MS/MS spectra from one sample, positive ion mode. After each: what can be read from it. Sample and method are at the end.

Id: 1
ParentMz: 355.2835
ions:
  - [93.070, 9, "C7H9+"]
  - [95.086, 8, "C7H11+"]
  - [109.103, 8, "C8H13+"]
  - [119.087, 7, "C9H11+"]
  - [123.117, 8, "C9H15+"]
  - [133.104, 7]
  - [135.116, 10, "C10H15+"]
  - [147.117, 16, "C11H15+"]
  - [161.134, 7, "C12H17+"]
  - [175.147, 6, "C13H19+"]
  - [201.166, 9]
  - [230.138, 6]
  - [261.186, 7]
  - [355.285, 100, "precursor"]
Interpretation: Tentative composition C21H39O4+. Estimated probability 0.66. Elutes at 8.1 min.

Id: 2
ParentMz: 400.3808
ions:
  - [311.295, 100, "C20H39O2+ (C4H11NO lost)"]
  - [312.298, 23]
  - [400.383, 9, "precursor"]
Interpretation: Composition C24H50NO3+; not identified further. This scan alone may not settle the call. Estimated probability 0.95. Elutes at 8.3 min.

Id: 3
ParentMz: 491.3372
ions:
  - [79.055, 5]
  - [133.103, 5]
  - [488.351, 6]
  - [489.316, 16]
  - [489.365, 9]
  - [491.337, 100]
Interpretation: Tentative composition C27H48NaO6+. This scan alone may not settle the call. Elutes at 8.6 min.

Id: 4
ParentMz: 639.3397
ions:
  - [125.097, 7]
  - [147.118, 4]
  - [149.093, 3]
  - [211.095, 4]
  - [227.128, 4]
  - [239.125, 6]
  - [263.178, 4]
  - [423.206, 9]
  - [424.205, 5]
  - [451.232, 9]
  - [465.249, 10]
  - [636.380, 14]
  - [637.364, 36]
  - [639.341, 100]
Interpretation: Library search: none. Formula: undetermined. Fragments with one fitting formula: 147.118 C11H15+. Elutes at 7.1 min.

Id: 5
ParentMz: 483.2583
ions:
  - [107.086, 9, "C8H11+"]
  - [125.095, 15]
  - [147.117, 8, "C11H15+"]
  - [149.096, 10, "C10H13O+"]
  - [167.107, 8, "C10H15O2+"]
  - [171.105, 7]
  - [195.104, 8]
  - [206.100, 9]
  - [239.125, 19, "C11H20NaO4+"]
  - [245.139, 9, "C12H21O5+"]
  - [267.117, 9]
  - [295.158, 17]
  - [481.283, 36]
  - [483.259, 100, "precursor"]
Interpretation: Likely formula C23H40O9 ([M+Na]+, ion C23H40NaO9+). Class: Glycerolipids. This scan alone may not settle the call. Estimated probability 0.92. Elutes at 6.3 min.

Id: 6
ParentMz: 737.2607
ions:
  - [137.060, 4, "C8H9O2+"]
  - [137.096, 3, "C9H13O+"]
  - [177.055, 8, "C10H9O3+"]
  - [217.047, 6, "C10H10NaO4+"]
  - [309.165, 4]
  - [335.220, 4]
  - [367.159, 3]
  - [437.185, 5]
  - [543.206, 10, "C32H31O8+"]
  - [544.211, 6]
  - [733.414, 3]
  - [734.417, 7]
  - [735.436, 25]
  - [737.259, 100, "precursor"]
Interpretation: Tentative composition C40H42NaO12+. Estimated probability 0.59. Elutes at 6.5 min.
Ranked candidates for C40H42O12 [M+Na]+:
  COc1cc(C=CC(=O)OCC(Cc2ccc(O)c(OC)c2)C(COC(=O)C=Cc2ccc(O)c(OC)c2)Cc2ccc(O)c(OC)c2)ccc1O 40%
  something else 60%

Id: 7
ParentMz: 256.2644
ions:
  - [88.077, 9, "C4H10NO+"]
  - [102.093, 12, "C5H12NO+"]
  - [130.121, 5]
  - [256.264, 100, "precursor"]
Interpretation: Likely formula C16H33NO ([M+H]+, ion C16H34NO+). Estimated probability 0.78. Elutes at 8.4 min.
Ranked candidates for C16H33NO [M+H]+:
  N-tetradecylacetamide, CCCCCCCCCCCCCCNC(C)=O 22%
  5-methyl-N-(7-methyloctyl)hexanamide, CC(C)CCCCCCNC(=O)CCCC(C)C 15%
  Palmitamide, CCCCCCCCCCCCCCCC(N)=O 13%
  N-(12-methyltridecyl)acetamide, CC(=O)NCCCCCCCCCCCC(C)C 11%
  N-methylpentadecanamide, CCCCCCCCCCCCCCC(=O)NC 8%
  something else 31%

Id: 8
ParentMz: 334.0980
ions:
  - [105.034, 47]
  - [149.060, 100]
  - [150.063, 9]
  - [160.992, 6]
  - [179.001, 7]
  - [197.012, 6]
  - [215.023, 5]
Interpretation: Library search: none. Formula: undetermined. Elutes at 6.6 min.

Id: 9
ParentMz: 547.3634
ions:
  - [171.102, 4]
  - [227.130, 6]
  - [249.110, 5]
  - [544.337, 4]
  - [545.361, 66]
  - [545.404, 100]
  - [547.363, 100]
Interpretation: Tentative composition C30H52NaO7+. This scan alone may not settle the call. Elutes at 8.1 min.

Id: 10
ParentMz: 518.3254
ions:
  - [97.103, 6, "C7H13+"]
  - [104.108, 22, "C5H14NO+"]
  - [125.096, 10, "C8H13O+"]
  - [146.984, 16, "C4H4O4P+"]
  - [149.060, 51, "C9H9O2+"]
  - [227.130, 8, "C12H19O4+"]
  - [313.278, 24]
  - [459.251, 100, "C21H41NaO7P+ (C3H9N lost)"]
  - [460.254, 22]
  - [515.303, 15]
  - [515.370, 10]
  - [516.304, 15]
  - [516.353, 8]
  - [518.324, 31, "precursor"]
Interpretation: Tentatively the lipid LPC 16:0 (C24H50NO7P, [M+Na]+). Estimated probability 0.61. Elutes at 7.0 min.

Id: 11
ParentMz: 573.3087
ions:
  - [125.097, 8, "C8H13O+"]
  - [135.081, 5, "C9H11O+"]
  - [155.012, 4]
  - [171.101, 6, "C9H15O3+"]
  - [227.129, 10, "C12H19O4+"]
  - [229.151, 4]
  - [239.237, 4, "C16H31O+"]
  - [245.139, 8, "C12H21O5+"]
  - [313.276, 100, "C19H37O3+"]
  - [314.279, 28]
  - [397.222, 5]
  - [517.288, 5]
  - [570.339, 7]
  - [571.328, 20]
Interpretation: Tentatively the lipid LPI 16:0 (C25H49O12P, [M+H]+). Estimated probability 0.56. Elutes at 6.8 min.

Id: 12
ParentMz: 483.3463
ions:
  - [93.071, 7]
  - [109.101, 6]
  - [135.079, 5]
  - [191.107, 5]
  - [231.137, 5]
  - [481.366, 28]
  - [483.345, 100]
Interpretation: Tentative composition C29H48NaO4+. Elutes at 8.5 min.

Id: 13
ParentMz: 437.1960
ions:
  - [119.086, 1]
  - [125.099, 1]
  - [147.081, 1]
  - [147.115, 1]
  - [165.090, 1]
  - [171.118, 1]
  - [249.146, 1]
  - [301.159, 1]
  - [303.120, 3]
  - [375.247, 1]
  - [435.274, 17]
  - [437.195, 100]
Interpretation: Tentative composition C24H30NaO6+. This scan alone may not settle the call. Elutes at 6.3 min.

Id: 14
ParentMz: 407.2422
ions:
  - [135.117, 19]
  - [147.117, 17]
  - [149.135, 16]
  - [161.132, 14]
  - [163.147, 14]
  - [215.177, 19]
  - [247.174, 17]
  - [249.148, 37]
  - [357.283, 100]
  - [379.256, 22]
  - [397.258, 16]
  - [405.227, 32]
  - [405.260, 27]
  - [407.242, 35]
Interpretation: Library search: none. Formula: undetermined. Fragments with one fitting formula: 147.117 C11H15+. Elutes at 6.5 min.

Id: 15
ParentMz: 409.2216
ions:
  - [105.070, 5, "C8H9+"]
  - [107.088, 10]
  - [123.081, 6, "C8H11O+"]
  - [141.092, 7, "C8H13O2+"]
  - [151.115, 7]
  - [161.132, 6, "C12H17+"]
  - [185.097, 8, "C13H13O+"]
  - [201.150, 12, "C11H21O3+"]
  - [209.079, 18, "C9H14NaO4+"]
  - [249.118, 6]
  - [335.188, 6, "C19H27O5+ (CH7NaO2 lost)"]
  - [407.242, 28]
  - [407.276, 16]
  - [409.223, 100, "precursor"]
Interpretation: Likely formula C20H34O7 ([M+Na]+, ion C20H34NaO7+). This scan alone may not settle the call. Estimated probability 0.83. Elutes at 6.5 min.

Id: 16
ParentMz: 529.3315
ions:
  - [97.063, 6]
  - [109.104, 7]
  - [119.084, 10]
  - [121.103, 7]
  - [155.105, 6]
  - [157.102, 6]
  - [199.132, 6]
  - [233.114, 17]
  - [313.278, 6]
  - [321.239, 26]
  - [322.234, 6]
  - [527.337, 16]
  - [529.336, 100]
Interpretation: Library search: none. Formula: undetermined. Fragments with one fitting formula: 157.102 C12H13+, 121.103 C9H13+. Elutes at 8.8 min.

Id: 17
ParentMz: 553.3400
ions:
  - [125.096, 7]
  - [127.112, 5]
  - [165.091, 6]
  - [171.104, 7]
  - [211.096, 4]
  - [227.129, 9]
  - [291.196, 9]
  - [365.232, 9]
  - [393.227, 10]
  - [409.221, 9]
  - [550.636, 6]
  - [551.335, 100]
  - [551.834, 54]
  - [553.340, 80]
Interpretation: Tentative composition C28H50NaO9+. Some main peaks are unassigned, so the spectrum may be mixed. Elutes at 7.6 min.

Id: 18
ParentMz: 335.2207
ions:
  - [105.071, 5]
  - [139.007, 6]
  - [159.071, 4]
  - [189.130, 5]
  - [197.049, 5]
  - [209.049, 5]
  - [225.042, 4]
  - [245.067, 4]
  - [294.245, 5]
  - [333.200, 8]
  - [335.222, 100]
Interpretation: Tentative composition C20H31O4+. This scan alone may not settle the call. Elutes at 6.4 min.

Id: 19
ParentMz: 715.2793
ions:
  - [137.060, 15, "C8H9O2+"]
  - [145.029, 22, "C9H5O2+"]
  - [177.055, 100, "C10H9O3+"]
  - [178.057, 8]
  - [189.090, 5, "C12H13O2+"]
  - [203.107, 4, "C13H15O2+"]
Interpretation: Tentative composition C40H43O12+. Class: Dibenzylbutane lignans. Estimated probability 0.88. Elutes at 6.4 min.

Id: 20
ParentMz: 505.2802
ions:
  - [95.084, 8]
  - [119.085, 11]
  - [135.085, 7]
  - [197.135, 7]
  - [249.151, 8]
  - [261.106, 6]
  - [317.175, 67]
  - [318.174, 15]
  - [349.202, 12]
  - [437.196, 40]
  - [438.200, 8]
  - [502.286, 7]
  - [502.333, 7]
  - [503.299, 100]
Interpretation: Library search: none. Formula: undetermined. Elutes at 6.3 min.

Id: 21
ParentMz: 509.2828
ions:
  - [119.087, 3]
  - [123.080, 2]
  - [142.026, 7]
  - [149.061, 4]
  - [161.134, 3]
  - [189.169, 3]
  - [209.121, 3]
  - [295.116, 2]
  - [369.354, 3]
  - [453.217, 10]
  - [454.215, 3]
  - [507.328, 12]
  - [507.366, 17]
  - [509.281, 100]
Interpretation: Tentative composition C29H43NaO4P+. This ion alone may not settle the call. Elutes at 8.2 min.

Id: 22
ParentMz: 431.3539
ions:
  - [151.076, 100, "C9H11O2+"]
  - [152.080, 14]
  - [191.107, 5, "C12H15O2+"]
  - [221.119, 6, "C13H17O3+"]
  - [311.296, 14, "C20H39O2+"]
Interpretation: Likely formula C28H46O3 ([M+H]+, ion C28H47O3+). Class: Prenol lipids. Estimated probability 0.83. Elutes at 8.1 min.
Ranked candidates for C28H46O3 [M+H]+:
  Cc1c(O)cc2c(c1C)OC(C)(C(=O)CCC(C)CCCC(C)CCCC(C)C)CC2 (in silico) 8%
  Cc1c(O)cc2c(c1C)OC(C)(CCCC(C)CCCC(C)CCCC(C)C)CC2=O 4%
  something else 88%

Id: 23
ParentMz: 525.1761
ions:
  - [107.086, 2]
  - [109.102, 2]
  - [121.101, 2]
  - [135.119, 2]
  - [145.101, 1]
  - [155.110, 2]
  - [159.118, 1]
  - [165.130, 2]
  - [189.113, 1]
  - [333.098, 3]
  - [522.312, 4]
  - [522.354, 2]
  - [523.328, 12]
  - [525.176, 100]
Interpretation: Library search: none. Formula: undetermined. Fragments with one fitting formula: 159.118 C12H15+, 109.102 C8H13+, 107.086 C8H11+. Elutes at 6.8 min.

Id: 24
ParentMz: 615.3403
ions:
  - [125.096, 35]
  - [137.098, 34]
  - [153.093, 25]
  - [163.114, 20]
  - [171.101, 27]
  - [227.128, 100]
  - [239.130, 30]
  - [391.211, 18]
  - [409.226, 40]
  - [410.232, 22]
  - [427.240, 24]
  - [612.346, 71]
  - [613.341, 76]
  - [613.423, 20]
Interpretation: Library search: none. Formula: undetermined. Fragments with one fitting formula: 153.093 C9H13O2+, 137.098 C9H13O+. Elutes at 6.5 min.

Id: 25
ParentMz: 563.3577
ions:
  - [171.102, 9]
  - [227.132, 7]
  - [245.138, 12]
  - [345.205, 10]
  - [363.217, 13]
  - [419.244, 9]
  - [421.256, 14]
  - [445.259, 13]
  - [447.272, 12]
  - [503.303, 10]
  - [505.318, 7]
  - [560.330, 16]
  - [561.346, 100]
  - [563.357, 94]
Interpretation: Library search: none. Formula: undetermined. Elutes at 7.1 min.

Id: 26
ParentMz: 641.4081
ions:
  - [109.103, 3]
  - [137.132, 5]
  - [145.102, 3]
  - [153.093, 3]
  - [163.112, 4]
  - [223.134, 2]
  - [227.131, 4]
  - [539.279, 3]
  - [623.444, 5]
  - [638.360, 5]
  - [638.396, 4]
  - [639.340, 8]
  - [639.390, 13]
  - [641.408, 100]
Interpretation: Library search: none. Formula: undetermined. Fragments with one fitting formula: 145.102 C11H13+, 109.103 C8H13+. Elutes at 7.2 min.

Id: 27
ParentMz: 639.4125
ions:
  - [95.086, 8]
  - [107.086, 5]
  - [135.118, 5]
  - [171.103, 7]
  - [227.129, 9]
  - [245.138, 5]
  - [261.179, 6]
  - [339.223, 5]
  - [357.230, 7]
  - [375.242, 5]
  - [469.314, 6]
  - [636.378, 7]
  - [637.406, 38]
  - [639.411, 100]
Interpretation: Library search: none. Formula: undetermined. Fragments with one fitting formula: 135.118 C10H15+, 95.086 C7H11+. Elutes at 7.7 min.

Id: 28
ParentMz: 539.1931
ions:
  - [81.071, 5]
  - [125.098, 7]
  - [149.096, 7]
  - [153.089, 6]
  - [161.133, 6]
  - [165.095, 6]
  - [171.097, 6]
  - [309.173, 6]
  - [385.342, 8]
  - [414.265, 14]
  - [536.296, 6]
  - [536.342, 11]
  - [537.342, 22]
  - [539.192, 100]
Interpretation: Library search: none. Formula: undetermined. Fragments with one fitting formula: 161.133 C12H17+, 125.098 C8H13O+, 81.071 C6H9+. Elutes at 7.1 min.

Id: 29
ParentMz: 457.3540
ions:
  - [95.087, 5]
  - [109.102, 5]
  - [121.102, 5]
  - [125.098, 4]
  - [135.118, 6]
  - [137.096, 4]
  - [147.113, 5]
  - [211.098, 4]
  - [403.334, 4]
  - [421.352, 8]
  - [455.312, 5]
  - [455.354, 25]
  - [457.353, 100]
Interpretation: Tentative composition C26H49O6+. This ion alone may not settle the call. Elutes at 8.6 min.

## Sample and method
Sample origin: Homo sapiens
MS platform: maXis
Study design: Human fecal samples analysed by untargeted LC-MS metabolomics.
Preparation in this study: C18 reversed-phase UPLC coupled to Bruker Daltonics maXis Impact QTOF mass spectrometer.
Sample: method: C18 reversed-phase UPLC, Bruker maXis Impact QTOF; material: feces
Title: ONR - Human- QTOF
Tags: human, fecal
